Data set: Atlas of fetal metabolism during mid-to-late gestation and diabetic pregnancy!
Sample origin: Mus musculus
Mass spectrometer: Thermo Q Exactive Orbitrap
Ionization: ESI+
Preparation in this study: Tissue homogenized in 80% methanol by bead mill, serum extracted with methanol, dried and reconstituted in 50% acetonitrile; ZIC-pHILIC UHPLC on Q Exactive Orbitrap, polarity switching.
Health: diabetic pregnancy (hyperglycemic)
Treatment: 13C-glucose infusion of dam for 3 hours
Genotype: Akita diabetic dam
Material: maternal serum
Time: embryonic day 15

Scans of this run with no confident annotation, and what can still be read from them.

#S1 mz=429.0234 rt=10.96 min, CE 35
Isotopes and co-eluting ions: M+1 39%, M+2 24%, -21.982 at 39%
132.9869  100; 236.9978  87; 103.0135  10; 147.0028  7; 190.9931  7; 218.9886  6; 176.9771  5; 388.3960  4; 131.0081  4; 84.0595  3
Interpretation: No annotation.

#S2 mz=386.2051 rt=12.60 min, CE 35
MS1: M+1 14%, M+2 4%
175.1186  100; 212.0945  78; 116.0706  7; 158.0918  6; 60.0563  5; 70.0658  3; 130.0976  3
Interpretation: By mass alone: 158.0918 C6H12N3O2+, 116.0706 C5H10NO2+.

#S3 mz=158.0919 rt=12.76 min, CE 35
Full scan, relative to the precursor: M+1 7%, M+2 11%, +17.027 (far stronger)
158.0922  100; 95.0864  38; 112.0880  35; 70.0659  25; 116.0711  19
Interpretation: Composition C6H12N3O2+; not identified further. Another ion of the same compound would help confirm this.

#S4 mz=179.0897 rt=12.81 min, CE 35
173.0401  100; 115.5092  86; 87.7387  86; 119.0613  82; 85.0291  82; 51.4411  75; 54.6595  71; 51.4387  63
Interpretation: Ion formula probably C6H12N4NaO+. Another ion of the same compound would help confirm this. Some main peaks are unassigned, so the spectrum may be mixed. The spectrum may be mixed.

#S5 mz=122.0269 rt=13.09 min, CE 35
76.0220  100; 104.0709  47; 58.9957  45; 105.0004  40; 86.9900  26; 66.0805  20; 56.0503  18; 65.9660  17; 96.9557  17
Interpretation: [M+H]+ of C3H7NO2S; a weak lead is Cysteine, NC(CS)C(=O)O or something close to it. The spectrum may be mixed.
Peaks:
  m/z 105.0004 C3H5O2S+ (NH3 lost)
  m/z 86.9900 C3H3OS+ (H2O + NH3 lost)
  m/z 76.0220 C2H6NS+ (CH2O2 lost)
  m/z 58.9957 C2H3S+ (CH5NO2 lost)
  m/z 56.0503 C3H6N+ (H2O2S lost)
Ranked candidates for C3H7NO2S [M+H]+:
  Cysteine, NC(CS)C(=O)O (38%)
  not listed (62%)

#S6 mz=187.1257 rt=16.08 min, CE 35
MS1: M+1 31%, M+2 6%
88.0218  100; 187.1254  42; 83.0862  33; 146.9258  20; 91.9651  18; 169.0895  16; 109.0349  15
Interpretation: By mass alone: 83.0862 C6H11+.

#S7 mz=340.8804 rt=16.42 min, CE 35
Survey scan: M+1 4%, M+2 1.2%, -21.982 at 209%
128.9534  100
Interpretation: Reads as inorganic or metal-containing ion. A better scan would help confirm this.

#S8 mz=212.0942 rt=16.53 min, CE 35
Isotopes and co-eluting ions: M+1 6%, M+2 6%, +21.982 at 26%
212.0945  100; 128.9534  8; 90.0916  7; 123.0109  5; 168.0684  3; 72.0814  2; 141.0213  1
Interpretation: Composition C7H18NO4S+; not identified further. Class: Organic sulfonic acids and derivatives.
Peaks:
  m/z 212.0945 precursor
  m/z 168.0684 C5H14NO3S+ (C2H4O lost)
  m/z 141.0213 C3H9O4S+ (C4H9N lost)
  m/z 123.0109 C3H7O3S+ (C4H11NO lost)
  m/z 90.0916 C4H12NO+
  m/z 72.0814 C4H10N+
Ranked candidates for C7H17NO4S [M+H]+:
  C[N+](C)(CCO)CCCS(=O)(=O)[O-] (30%)
  not listed (70%)

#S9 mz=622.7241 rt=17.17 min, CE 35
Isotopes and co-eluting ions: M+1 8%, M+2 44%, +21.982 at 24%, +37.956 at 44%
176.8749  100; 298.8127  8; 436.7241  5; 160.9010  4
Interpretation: Reads as inorganic or metal-containing ion.

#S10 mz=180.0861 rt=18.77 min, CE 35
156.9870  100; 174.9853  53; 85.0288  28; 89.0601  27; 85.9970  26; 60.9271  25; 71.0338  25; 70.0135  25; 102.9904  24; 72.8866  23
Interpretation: By mass alone: 89.0601 C4H9O2+. Commonly read as 89.0601 (polyethylene glycol unit), though other structures fit. The spectrum may be mixed.

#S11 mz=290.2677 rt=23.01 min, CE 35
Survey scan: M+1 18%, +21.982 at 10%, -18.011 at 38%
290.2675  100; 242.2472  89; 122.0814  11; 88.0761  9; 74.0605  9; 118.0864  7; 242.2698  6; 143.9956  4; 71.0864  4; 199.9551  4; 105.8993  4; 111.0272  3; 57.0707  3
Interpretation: C16H36NO3+; most likely C16H35NO3 as [M+H]+. No structure assigned.
Peaks:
  m/z 290.2675 precursor
  m/z 242.2472 C15H32NO+ (CH4O2 lost)
  m/z 122.0814 C4H12NO3+
  m/z 118.0864 C5H12NO2+
  m/z 88.0761 C4H10NO+
  m/z 74.0605 C3H8NO+
  m/z 71.0864 C5H11+
Ranked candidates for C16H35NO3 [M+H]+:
  N,N-bis(2-hydroxyethyl)dodecan-1-amine oxide, CCCCCCCCCCCC[N+]([O-])(CCO)CCO (49%)
  not listed (51%)
